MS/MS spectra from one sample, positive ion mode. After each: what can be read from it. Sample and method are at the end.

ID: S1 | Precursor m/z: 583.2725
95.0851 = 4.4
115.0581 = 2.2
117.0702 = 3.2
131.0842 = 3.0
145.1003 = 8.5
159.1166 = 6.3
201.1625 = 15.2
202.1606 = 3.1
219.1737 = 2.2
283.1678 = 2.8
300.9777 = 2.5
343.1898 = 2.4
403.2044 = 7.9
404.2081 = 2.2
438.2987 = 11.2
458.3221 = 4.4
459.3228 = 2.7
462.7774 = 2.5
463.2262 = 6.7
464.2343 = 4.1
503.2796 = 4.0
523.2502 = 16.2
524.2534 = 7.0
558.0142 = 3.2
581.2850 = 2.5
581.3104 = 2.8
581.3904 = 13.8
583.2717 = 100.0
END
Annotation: Best ion formula, uncertain: C27H44NaO12+. A better scan would help confirm this. Elutes at 342 s.

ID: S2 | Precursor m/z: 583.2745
89.0602 = 4.9 = C4H9O2+
117.0691 = 4.3 = C9H9+
131.0873 = 3.6
145.0996 = 5.5
146.0954 = 2.9
157.1070 = 3.3
177.0922 = 2.6
201.1615 = 25.0
202.1618 = 4.9
285.2446 = 2.6
394.3119 = 3.2
403.2072 = 5.0 = C21H32NaO6+
438.2927 = 2.9
458.3220 = 11.2
461.2601 = 3.0 = C19H41O12+
463.2288 = 10.8 = C23H36NaO8+
464.2389 = 3.4
466.7980 = 2.8
521.2902 = 4.1
523.2490 = 26.4 = C25H40NaO10+
525.2554 = 3.6
558.0438 = 3.2
563.3580 = 2.9
574.3152 = 2.6
580.2748 = 3.1
581.2946 = 13.2
581.3950 = 8.7
583.2723 = 100.0 = C27H44NaO12+ precursor
END
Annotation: Best ion formula, uncertain: C27H44NaO12+. A better scan would help confirm this. Confidence 0.84. Elutes at 344 s.

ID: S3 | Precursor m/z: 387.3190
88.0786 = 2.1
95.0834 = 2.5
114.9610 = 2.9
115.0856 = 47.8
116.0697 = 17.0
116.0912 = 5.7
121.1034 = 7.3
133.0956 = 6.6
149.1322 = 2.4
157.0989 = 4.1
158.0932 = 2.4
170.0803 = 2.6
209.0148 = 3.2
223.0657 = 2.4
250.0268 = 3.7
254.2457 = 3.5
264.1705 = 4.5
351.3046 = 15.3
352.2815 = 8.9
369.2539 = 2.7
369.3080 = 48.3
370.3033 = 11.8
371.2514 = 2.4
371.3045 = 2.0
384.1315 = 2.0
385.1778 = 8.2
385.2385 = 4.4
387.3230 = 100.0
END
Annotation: Ion formula C21H43N2O4+; adduct and structure open. A better scan would help confirm this. Elutes at 344 s.

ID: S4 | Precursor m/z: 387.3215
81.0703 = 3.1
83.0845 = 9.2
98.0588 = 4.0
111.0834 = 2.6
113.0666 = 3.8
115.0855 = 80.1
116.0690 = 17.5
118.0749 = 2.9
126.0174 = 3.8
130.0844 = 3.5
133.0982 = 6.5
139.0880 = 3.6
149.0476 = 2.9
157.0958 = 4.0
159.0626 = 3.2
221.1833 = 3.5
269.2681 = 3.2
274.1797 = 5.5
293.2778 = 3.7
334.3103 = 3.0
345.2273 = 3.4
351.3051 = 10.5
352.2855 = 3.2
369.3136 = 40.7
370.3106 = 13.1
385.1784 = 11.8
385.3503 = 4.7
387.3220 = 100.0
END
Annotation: C21H43N2O4+; most likely C21H42N2O4 as [M+H]+. No structure assigned. Elutes at 345 s.

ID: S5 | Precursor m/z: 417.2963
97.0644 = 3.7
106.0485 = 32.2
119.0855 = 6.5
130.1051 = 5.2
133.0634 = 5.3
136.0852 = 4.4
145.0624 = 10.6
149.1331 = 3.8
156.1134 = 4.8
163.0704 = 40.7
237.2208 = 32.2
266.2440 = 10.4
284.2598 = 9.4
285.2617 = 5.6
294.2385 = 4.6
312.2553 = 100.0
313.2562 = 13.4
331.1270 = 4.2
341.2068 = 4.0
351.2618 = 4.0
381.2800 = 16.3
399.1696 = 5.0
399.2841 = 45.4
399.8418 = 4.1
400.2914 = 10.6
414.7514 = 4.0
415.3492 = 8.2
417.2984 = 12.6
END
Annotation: Best ion formula, uncertain: C21H41N2O6+. A better scan would help confirm this. Elutes at 346 s.

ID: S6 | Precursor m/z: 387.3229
82.0618 = 3.2
88.0783 = 3.0
115.0855 = 96.7 = C5H11N2O+
116.0696 = 17.3 = C5H10NO2+
133.0923 = 6.4
139.0874 = 3.1
158.0808 = 3.8
211.1133 = 3.6
224.1496 = 3.1
309.2831 = 4.4
351.3007 = 14.7 = C21H39N2O2+
369.3103 = 41.6 = C21H41N2O3+
370.3069 = 9.6
371.2598 = 11.4
385.1779 = 23.2
385.2336 = 8.2
387.3219 = 100.0 = C21H43N2O4+ precursor
END
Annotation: [M+H]+ of C21H42N2O4; a weak lead is 3-hydroxyhexadecanoyl ornithine, CCCCCCCCCCCCCC(O)CC(=O)NC(CCCN)C(=O)O or something close to it. A better scan would help confirm this. Confidence 0.54. Elutes at 346 s.

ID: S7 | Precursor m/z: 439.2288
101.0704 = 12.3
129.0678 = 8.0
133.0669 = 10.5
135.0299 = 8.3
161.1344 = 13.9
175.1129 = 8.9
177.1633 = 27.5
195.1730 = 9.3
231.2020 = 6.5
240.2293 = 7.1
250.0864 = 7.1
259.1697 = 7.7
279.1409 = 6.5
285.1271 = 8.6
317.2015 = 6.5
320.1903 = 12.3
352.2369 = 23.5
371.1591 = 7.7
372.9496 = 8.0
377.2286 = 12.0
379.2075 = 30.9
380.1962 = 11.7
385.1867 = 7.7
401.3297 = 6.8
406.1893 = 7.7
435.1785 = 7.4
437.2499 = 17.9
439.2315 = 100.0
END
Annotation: Best ion formula, uncertain: C21H36NaO8+. A better scan would help confirm this. Elutes at 346 s.

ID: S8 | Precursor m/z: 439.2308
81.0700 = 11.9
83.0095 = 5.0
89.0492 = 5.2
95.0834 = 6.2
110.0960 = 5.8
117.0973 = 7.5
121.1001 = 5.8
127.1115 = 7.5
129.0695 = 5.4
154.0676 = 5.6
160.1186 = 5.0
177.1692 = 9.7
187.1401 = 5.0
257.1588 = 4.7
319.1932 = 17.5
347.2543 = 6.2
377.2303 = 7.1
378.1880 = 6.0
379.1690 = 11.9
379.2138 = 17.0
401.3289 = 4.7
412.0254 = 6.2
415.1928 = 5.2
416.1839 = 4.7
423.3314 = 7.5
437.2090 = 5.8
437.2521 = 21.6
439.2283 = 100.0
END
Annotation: Best ion formula, uncertain: C21H36NaO8+. A better scan would help confirm this. Elutes at 347 s.

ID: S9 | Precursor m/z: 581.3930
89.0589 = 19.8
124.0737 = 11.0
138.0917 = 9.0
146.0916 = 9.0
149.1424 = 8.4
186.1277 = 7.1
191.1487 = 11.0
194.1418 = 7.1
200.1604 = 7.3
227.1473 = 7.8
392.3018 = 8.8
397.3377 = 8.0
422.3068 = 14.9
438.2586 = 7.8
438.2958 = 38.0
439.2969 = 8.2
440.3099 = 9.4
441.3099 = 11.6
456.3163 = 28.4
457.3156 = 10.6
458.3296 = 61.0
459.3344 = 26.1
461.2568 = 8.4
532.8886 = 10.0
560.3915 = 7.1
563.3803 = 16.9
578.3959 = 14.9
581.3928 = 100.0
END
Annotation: Losses from the precursor: H2O to 563.3803. Fragments with one fitting formula: 146.0916 C5H12N3O2+, 138.0917 C8H12NO+, 89.0589 C4H9O2+. Elutes at 347 s.

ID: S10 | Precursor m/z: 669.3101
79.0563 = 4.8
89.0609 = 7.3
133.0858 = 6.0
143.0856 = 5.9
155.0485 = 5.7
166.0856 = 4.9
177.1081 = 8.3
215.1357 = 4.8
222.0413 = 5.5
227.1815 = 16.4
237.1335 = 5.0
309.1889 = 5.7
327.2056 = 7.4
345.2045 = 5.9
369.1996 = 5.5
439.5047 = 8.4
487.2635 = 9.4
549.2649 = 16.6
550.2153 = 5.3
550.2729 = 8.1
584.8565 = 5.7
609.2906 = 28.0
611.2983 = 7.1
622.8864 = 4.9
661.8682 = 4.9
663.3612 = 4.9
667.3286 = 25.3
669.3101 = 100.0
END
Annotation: Best ion formula, uncertain: C31H50NaO14+. A better scan would help confirm this. Elutes at 350 s.

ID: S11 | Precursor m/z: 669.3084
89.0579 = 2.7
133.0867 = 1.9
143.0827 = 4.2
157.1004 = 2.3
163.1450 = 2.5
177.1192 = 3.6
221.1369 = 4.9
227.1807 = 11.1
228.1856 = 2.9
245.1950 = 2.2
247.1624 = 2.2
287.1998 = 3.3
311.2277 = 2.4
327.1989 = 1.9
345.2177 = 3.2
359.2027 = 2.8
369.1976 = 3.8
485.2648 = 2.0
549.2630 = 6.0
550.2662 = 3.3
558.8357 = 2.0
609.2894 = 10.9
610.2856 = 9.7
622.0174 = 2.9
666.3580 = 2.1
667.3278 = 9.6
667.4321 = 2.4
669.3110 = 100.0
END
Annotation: Best ion formula, uncertain: C31H50NaO14+. Elutes at 350 s.

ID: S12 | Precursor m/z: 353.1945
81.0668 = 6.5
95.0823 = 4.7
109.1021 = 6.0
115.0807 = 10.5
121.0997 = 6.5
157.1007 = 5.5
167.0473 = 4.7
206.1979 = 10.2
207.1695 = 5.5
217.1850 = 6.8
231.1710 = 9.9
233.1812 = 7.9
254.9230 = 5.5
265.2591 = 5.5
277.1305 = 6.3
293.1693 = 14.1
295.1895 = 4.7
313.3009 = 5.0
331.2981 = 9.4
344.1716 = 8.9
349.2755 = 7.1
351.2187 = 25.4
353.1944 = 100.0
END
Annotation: Ion formula C17H30NaO6+; adduct and structure open. A better scan would help confirm this. Elutes at 351 s.

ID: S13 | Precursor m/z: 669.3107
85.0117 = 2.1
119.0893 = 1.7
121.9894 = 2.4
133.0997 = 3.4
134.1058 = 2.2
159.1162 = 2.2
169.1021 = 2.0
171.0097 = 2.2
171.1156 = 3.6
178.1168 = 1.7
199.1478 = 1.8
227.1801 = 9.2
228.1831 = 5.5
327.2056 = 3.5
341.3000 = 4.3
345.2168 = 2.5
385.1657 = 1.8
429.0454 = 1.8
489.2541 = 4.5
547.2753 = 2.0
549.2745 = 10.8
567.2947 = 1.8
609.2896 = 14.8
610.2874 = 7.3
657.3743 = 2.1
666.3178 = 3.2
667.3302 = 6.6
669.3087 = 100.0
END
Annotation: Best ion formula, uncertain: C31H50NaO14+. A better scan would help confirm this. Elutes at 351 s.

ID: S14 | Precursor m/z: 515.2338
117.0915 = 13.4 = C6H13O2+
137.1299 = 13.4
238.1030 = 35.0 = C16H13FN+
250.1028 = 9.5 = C17H13FN+
263.1097 = 9.1 = C18H14FN+•
292.1529 = 12.3 = C16H22NO4+
306.1310 = 10.0
320.1444 = 15.5
321.1695 = 9.8
332.1465 = 8.9
338.1568 = 20.7
339.1726 = 10.0
362.1190 = 14.6 = C22H17FNO3+
378.1788 = 18.6 = C28H23F+•
380.2019 = 83.4
381.2083 = 13.0
382.2092 = 10.2
394.1801 = 36.1
406.1820 = 24.8 = C25H25FNO3+
407.1916 = 8.9 = C28H24FN2+
449.1579 = 13.0
450.1808 = 9.1 = C30H26O4+•
468.2962 = 16.8
472.1858 = 15.0
474.1998 = 15.5
497.2161 = 10.2
498.2145 = 15.2
515.2340 = 100.0 = C31H32FN2O4+ precursor
END
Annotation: Best ion formula, uncertain: C31H32FN2O4+. Confidence 0.59. Elutes at 353 s.
Candidates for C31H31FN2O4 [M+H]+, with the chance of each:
CC(C)c1c(C(=O)Nc2ccccc2)c(-c2ccccc2)c(-c2ccc(F)cc2)n1CCC(O)CC(=O)O, p=0.38
not listed, p=0.62

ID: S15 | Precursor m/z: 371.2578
95.0833 = 0.9
97.0634 = 0.8
121.1015 = 1.1 = C9H13+
133.1010 = 1.4 = C10H13+
135.0800 = 1.1 = C9H11O+
135.1187 = 1.2
147.0785 = 1.7
149.0945 = 1.1
157.0982 = 1.0
161.0947 = 1.8
163.1089 = 1.2
169.0997 = 0.7
173.0938 = 1.1
173.1350 = 0.8
175.1116 = 1.8 = C12H15O+
175.1470 = 2.4 = C13H19+
176.1143 = 0.7
177.1256 = 1.7
189.1273 = 1.4 = C13H17O+
199.1490 = 2.5
217.1581 = 1.5 = C15H21O+
229.1574 = 0.9 = C16H21O+
235.1682 = 11.0 = C15H23O2+
236.1734 = 1.9
335.2380 = 1.9 = C24H31O+
353.2479 = 4.3 = C24H33O2+
354.2504 = 1.7
371.2574 = 100.0 = C24H35O3+ precursor
END
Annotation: [M+H]+ of C24H34O3, probably 3-oxochola-4,6-dien-24-oate, CC(CCC(=O)O)C1CCC2C3C=CC4=CC(=O)CCC4(C)C3CCC12C. Confidence 0.82. Elutes at 355 s.
Candidates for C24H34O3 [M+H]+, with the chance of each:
3-oxochola-4,6-dien-24-oate, CC(CCC(=O)O)C1CCC2C3C=CC4=CC(=O)CCC4(C)C3CCC12C, p=0.82
C=CCC1CC2=CC(=O)CCC2(C)C2CCC3(C)C(CC(=O)O)CCC3C12, p=0.03
not listed, p=0.15

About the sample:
Organism: Homo sapiens
Acquired on: maXis impact HD
Study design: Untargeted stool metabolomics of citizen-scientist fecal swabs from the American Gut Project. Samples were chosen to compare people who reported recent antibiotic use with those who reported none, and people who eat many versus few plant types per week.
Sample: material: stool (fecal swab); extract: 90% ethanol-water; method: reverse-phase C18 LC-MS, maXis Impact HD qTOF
Project: American Gut Phase 1 - Metabolomics
Accession: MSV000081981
